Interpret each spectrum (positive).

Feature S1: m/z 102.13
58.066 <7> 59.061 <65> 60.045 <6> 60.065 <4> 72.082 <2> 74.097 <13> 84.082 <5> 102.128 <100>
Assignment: Small ions: 74.097 C4H12N+, 58.066 C3H8N+. Eluted at 342 s.

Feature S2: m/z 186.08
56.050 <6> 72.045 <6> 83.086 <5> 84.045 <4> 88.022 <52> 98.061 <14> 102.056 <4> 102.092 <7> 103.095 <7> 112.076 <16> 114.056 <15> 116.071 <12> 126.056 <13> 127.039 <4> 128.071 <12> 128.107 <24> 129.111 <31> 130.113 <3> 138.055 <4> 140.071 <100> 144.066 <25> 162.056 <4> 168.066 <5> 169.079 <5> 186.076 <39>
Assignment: Small ions: 56.050 C3H6N+. Eluted at 343 s.

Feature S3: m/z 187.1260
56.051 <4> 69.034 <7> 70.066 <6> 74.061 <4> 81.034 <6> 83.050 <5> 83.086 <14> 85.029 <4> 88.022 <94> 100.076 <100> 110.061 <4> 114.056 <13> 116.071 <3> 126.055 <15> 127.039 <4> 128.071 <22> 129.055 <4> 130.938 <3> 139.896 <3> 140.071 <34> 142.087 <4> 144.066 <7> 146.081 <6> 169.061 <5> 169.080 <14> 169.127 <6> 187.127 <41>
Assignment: Small ions: 83.086 C6H11+, 70.066 C4H8N+. Eluted at 344 s.

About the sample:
Sample origin: Paenibacillus_sp
Acquired on: Q Exactive
Preparation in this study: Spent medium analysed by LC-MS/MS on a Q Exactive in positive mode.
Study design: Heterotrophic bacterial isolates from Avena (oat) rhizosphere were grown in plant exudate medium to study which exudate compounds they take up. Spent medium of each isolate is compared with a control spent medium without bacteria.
Sample: method: Q Exactive, positive mode, LC-MS/MS; strain: URHA0014; treatment: bacterial isolate incubation in plant exudates; material: spent medium
Study: Avena isolates exudates uptake
Accession: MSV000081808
